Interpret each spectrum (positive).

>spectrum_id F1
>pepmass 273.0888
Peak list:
- 98.9847;73 "H4O4P+"
- 107.0495;40 "C7H7O+"
- 111.0445;61 "C6H7O2+"
- 112.0477;44
- 115.0546;73 "C9H7+"
- 117.0703;137 "C9H9+"
- 175.0157;633 "C6H8O4P+ (C6H10O lost)"
- 187.0156;720 "C7H8O4P+ (C5H10O lost)"
- 205.0262;76 "C7H10O5P+ (C5H8 lost)"
- 215.0469;999 "C9H12O4P+ (C3H6O lost)"
ID: Best ion formula, uncertain: C12H18O5P+. (p = 0.78). Retention 7.0 min.

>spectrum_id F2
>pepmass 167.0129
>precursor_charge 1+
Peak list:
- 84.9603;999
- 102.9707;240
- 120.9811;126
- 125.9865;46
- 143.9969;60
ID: Reads as inorganic or metal-containing ion. (p = 0.80). Retention 7.0 min.

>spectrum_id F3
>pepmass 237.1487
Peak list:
- 81.0706;51 "C6H9+"
- 83.0498;118 "C5H7O+"
- 111.0445;675 "C6H7O2+"
- 119.0859;119 "C9H11+"
- 121.1015;139 "C9H13+"
- 133.1014;51 "C10H13+"
- 159.1170;144 "C12H15+ (C2H6O3 lost)"
- 161.0960;44 "C11H13O+ (C3H8O2 lost)"
- 192.0810;160
- 194.0967;999
- 219.1381;104 "C14H19O2+ (H2O lost)"
- 237.1460;90
ID: Ion formula C14H21O3+; adduct and structure open. (p = 1.00). Retention 7.0 min.
Ranked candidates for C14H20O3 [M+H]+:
7% CC(=O)C=C(C)C12OOC(C=C1C)CC2(C)C
4% CC(=O)C=C(C)C12OC1(C)C1OC1CC2(C)C
89% none of these

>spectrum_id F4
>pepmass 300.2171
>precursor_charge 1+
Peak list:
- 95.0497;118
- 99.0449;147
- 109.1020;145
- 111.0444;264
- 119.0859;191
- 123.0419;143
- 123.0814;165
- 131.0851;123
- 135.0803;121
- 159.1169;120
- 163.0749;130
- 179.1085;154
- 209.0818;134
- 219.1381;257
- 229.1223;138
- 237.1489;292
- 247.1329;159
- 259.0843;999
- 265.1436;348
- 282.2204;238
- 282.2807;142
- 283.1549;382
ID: Ion formula C16H30NO4+; adduct and structure open. This scan alone may not settle the call. Retention 7.0 min.

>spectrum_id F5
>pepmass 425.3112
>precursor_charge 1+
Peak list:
- 76.9931;44
- 90.9774;280
- 101.0962;64 "C6H13O+"
- 115.0758;106 "C6H11O2+"
- 117.0914;999 "C6H13O2+"
- 132.0059;54
- 140.9144;47
- 175.1332;222 "C9H19O3+"
- 204.1352;55
- 220.9350;282
- 288.9221;170
- 405.7617;56
ID: [M+H]+ of C21H44O8, probably PPG (7), CC(O)COC(C)COC(C)COC(C)COC(C)COC(C)COC(C)CO. Likely class: Organooxygen compounds. (p = 0.76). Retention 7.1 min.
Ranked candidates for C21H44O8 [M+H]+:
76% PPG (7), CC(O)COC(C)COC(C)COC(C)COC(C)COC(C)COC(C)CO
4% CC(O)COCC(C)OCC(C)OCC(C)OCC(C)OCC(C)OCC(C)O
20% none of these

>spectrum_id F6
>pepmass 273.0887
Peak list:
- 98.9847;78 "H4O4P+"
- 107.0496;56 "C7H7O+"
- 115.0547;101 "C9H7+"
- 117.0702;171 "C9H9+"
- 175.0157;778 "C6H8O4P+ (C6H10O lost)"
- 187.0157;856 "C7H8O4P+ (C5H10O lost)"
- 197.0368;45 "C9H10O3P+ (C3H8O2 lost)"
- 205.0264;90 "C7H10O5P+ (C5H8 lost)"
- 215.0470;999 "C9H12O4P+ (C3H6O lost)"
- 273.0876;76 "precursor"
ID: Best ion formula, uncertain: C12H18O5P+. (p = 0.78). Retention 7.1 min.

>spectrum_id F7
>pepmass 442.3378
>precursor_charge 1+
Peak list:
- 87.0447;94 "C4H7O2+"
- 89.0603;62 "C4H9O2+ (*COC(C)CO)"
- 99.0446;101 "C5H7O2+"
- 99.0810;49 "C6H11O+"
- 115.0756;122 "C6H11O2+"
- 117.0914;999 "C6H13O2+"
- 133.0860;42 "C6H13O3+"
- 175.1330;387 "C9H19O3+"
- 233.1749;157 "C12H25O4+"
- 251.1857;60 "C12H27O5+"
- 425.3120;107 "C21H45O8+ (NH3 lost)"
ID: [M+NH4]+ of C21H44O8, probably PPG (7), CC(O)COC(C)COC(C)COC(C)COC(C)COC(C)COC(C)CO. Likely class: Organooxygen compounds. (p = 0.75). Retention 7.1 min.
Ranked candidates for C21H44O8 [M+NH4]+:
75% PPG (7), CC(O)COC(C)COC(C)COC(C)COC(C)COC(C)COC(C)CO
4% CC(O)COCC(C)OCC(C)OCC(C)OCC(C)OCC(C)OCC(C)O
21% none of these

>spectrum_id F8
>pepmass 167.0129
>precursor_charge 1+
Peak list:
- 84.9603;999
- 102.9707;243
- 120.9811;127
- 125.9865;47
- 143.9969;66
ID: Reads as inorganic or metal-containing ion. (p = 0.80). Retention 7.1 min.

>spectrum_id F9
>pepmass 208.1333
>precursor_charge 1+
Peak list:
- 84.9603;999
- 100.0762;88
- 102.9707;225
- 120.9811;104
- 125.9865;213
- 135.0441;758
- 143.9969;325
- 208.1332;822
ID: Ion formula C12H18NO2+; adduct and structure open. Some main peaks are unassigned, so the spectrum may be mixed. Retention 7.1 min.

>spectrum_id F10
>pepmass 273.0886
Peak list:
- 98.9848;81 "H4O4P+"
- 107.0496;58 "C7H7O+"
- 115.0545;91 "C9H7+"
- 117.0702;156 "C9H9+"
- 175.0156;739 "C6H8O4P+ (C6H10O lost)"
- 187.0156;891 "C7H8O4P+ (C5H10O lost)"
- 197.0362;55 "C9H10O3P+ (C3H8O2 lost)"
- 205.0264;86 "C7H10O5P+ (C5H8 lost)"
- 215.0469;999 "C9H12O4P+ (C3H6O lost)"
- 273.0876;75 "precursor"
ID: Best ion formula, uncertain: C12H18O5P+. (p = 0.78). Retention 7.2 min.

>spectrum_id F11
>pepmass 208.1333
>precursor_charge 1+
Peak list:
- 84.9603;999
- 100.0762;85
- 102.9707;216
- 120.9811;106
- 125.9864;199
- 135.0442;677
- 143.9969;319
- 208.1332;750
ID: Ion formula C12H18NO2+; adduct and structure open. Some main peaks are unassigned, so the spectrum may be mixed. Retention 7.2 min.

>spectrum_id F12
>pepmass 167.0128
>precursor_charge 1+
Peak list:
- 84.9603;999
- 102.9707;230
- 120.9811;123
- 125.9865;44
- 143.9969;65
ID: Reads as inorganic or metal-containing ion. (p = 0.80). Retention 7.2 min.

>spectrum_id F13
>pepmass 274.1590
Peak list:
- 131.0858;999 "C10H11+"
- 144.0809;561 "C10H10N+"
- 175.0160;79
- 176.0191;65
- 187.0159;69
- 188.0188;94
- 215.0465;55
- 216.0506;156
- 256.2045;41
- 274.1595;470 "precursor"
ID: C20H20N+; most likely C20H19N as [M+H]+. No structure assigned. (p = 0.75). Retention 7.3 min.

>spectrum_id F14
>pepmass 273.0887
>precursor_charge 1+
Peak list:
- 98.9847;87 "H4O4P+"
- 107.0497;73 "C7H7O+"
- 115.0547;75 "C9H7+"
- 117.0703;156 "C9H9+"
- 175.0157;631 "C6H8O4P+ (C6H10O lost)"
- 187.0157;856 "C7H8O4P+ (C5H10O lost)"
- 197.0362;42 "C9H10O3P+ (C3H8O2 lost)"
- 205.0264;78 "C7H10O5P+ (C5H8 lost)"
- 212.2009;57
- 215.0470;999 "C9H12O4P+ (C3H6O lost)"
- 273.0856;61
ID: Best ion formula, uncertain: C12H18O5P+. (p = 0.78). Retention 7.3 min.

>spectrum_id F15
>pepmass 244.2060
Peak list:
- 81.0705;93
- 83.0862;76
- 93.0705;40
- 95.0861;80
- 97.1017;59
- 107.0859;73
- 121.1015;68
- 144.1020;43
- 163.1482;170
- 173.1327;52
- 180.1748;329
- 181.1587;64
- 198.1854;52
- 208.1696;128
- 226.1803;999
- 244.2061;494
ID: Fragments with one fitting formula: 173.1327 C13H17+, 163.1482 C12H19+, 121.1015 C9H13+, 107.0859 C8H11+, 97.1017 C7H13+, 95.0861 C7H11+, 83.0862 C6H11+, 81.0705 C6H9+. Retention 7.3 min.

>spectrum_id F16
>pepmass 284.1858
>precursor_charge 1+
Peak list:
- 95.0497;333 "C6H7O+"
- 95.0857;87 "C7H11+"
- 105.0341;273 "C7H5O+"
- 107.0856;138 "C8H11+"
- 113.0601;343 "C6H9O2+"
- 119.0856;97 "C9H11+"
- 121.1014;196 "C9H13+"
- 123.1177;71 "C9H15+"
- 135.1172;76 "C10H15+"
- 145.1011;84 "C11H13+"
- 163.0753;999
- 185.1334;102 "C14H17+ (CH9NO4 lost)"
- 188.0835;68
- 191.1481;73
- 203.1430;163 "C14H19O+ (CH7NO3 lost)"
- 221.1546;169 "C14H21O2+ (CH5NO2 lost)"
- 231.0997;64
- 231.1393;69 "C15H19O2+ (2 H2O + NH3 lost)"
- 239.1276;91 "C13H19O4+ (C2H7N lost)"
- 249.1480;130 "C15H21O3+ (H2O + NH3 lost)"
- 266.1910;138
- 267.1609;81 "C15H23O4+ (NH3 lost)"
ID: C15H26NO4+; most likely C15H22O4 as [M+NH4]+. No structure assigned. (p = 0.94). Retention 7.4 min.

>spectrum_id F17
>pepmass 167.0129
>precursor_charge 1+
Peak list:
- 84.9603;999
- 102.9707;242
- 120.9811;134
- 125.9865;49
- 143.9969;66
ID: Reads as inorganic or metal-containing ion. (p = 0.80). Retention 7.4 min.

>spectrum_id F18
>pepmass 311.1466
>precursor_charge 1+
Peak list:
- 81.0706;60 "C6H9+"
- 85.0655;40 "C5H9O+"
- 93.0706;118 "C7H9+"
- 95.0861;49 "C7H11+"
- 97.0654;55 "C6H9O+"
- 107.0860;101 "C8H11+"
- 109.0652;72 "C7H9O+"
- 109.1017;50 "C8H13+"
- 121.1016;111 "C9H13+"
- 123.0808;62 "C8H11O+"
- 125.0963;54 "C8H13O+"
- 131.0860;47 "C10H11+"
- 133.1010;72 "C10H13+"
- 135.0806;43 "C9H11O+"
- 149.0961;140 "C10H13O+"
- 151.1120;67 "C10H15O+"
- 167.1068;280 "C10H15O2+"
- 209.1174;83 "C12H17O3+"
- 237.1120;67 "C13H17O4+ (CH7NaO2 lost)"
- 275.1642;39
- 293.1736;51
- 311.1466;999 "precursor"
ID: Best ion formula, uncertain: C14H24NaO6+. This ion alone may not settle the call. (p = 0.51). Retention 7.4 min.

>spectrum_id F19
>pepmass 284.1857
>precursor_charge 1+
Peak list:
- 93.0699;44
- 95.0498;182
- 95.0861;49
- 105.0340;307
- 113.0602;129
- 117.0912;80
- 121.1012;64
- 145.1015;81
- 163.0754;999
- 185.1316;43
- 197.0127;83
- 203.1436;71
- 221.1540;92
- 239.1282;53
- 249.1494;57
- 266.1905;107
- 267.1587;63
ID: C15H26NO4+; most likely C15H22O4 as [M+NH4]+. No structure assigned. Some main peaks are unassigned, so the spectrum may be mixed. Retention 7.5 min.

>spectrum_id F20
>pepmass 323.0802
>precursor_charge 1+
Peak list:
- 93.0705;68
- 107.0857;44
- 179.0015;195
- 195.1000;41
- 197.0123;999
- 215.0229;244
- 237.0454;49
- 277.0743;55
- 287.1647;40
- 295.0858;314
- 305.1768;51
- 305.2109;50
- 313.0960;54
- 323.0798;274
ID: Reads as metal adduct ion. (p = 0.71). Retention 7.5 min.

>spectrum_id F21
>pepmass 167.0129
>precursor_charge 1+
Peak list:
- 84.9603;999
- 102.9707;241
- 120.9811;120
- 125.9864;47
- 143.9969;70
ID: Reads as inorganic or metal-containing ion. (p = 0.80). Retention 7.5 min.

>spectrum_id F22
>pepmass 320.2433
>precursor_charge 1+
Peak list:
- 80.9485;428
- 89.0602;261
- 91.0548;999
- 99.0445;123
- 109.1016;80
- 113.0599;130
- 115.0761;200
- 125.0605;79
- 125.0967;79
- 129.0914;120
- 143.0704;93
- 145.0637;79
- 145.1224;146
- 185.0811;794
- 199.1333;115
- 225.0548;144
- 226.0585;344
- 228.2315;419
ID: Fragments with one fitting formula: 129.0914 C7H13O2+, 115.0761 C6H11O2+, 109.1016 C8H13+, 99.0445 C5H7O2+, 91.0548 C7H7+, 89.0602 C4H9O2+. Retention 7.6 min.

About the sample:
MS platform: Q Exactive
Run type: blank
Dataset: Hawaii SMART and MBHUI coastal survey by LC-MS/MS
Tags: DOM, Hawaii, Non-targeted LC-MS/MS
